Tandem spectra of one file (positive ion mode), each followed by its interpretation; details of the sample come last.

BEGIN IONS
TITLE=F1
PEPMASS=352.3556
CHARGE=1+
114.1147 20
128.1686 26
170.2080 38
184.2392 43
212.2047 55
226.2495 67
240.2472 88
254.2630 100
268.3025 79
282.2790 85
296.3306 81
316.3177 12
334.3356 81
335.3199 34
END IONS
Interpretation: Best ion formula, uncertain: C23H46NO+. The call may need more than this one scan. Retention time: 48.4 min.

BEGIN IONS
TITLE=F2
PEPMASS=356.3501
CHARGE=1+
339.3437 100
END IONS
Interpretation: Best ion formula, uncertain: C22H46NO2+. Much of the strong signal is not assigned to this ion. Retention time: 47.9 min.

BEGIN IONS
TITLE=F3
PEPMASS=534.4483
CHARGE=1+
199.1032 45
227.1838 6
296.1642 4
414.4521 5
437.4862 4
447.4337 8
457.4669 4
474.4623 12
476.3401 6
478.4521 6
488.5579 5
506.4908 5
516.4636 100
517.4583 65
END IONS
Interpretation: Best ion formula, uncertain: C33H60NO4+. This scan alone may not settle the call. Much of the strong signal is not assigned to this ion. Retention time: 48.0 min.

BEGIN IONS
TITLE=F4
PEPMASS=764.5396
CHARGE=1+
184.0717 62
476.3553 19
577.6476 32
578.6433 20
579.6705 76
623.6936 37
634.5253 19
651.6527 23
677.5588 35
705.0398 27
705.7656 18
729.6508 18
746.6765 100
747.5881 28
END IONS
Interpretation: Best ion formula, uncertain: C40H79NO10P+. Much of the strong signal is not assigned to this ion. Retention time: 48.5 min.

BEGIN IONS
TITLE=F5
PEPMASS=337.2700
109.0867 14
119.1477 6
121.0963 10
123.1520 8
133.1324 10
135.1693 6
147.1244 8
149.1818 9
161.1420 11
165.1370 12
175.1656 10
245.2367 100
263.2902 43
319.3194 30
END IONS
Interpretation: Best ion formula, uncertain: C21H37O3+. This scan alone may not settle the call. Much of the strong signal is not assigned to this ion. Retention time: 48.1 min.

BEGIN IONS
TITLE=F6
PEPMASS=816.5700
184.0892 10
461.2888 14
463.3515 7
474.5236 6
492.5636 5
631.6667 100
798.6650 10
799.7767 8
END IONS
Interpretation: Best ion formula, uncertain: C44H83NO10P+. This scan alone may not settle the call. Much of the strong signal is not assigned to this ion. Retention time: 48.3 min.

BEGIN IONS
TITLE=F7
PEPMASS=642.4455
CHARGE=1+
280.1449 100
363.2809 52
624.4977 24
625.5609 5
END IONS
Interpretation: The ion is C35H65NO7P+. This scan alone may not settle the call. Retention time: 48.2 min.

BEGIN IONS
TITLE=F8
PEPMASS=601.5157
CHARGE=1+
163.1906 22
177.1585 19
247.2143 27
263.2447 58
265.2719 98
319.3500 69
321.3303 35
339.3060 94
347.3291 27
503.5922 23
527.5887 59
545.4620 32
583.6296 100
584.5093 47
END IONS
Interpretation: Best ion formula, uncertain: C39H69O4+. This scan alone may not settle the call. Retention time: 48.3 min.

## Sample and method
Source: Homo sapiens
Acquired on: LTQ Orbitrap Velos
Extract: MPLEx chloroform/methanol, lipid phase
Material: primary human airway epithelial cells
Treatment: icMERS-CoV infection
Time: 48 h
Method: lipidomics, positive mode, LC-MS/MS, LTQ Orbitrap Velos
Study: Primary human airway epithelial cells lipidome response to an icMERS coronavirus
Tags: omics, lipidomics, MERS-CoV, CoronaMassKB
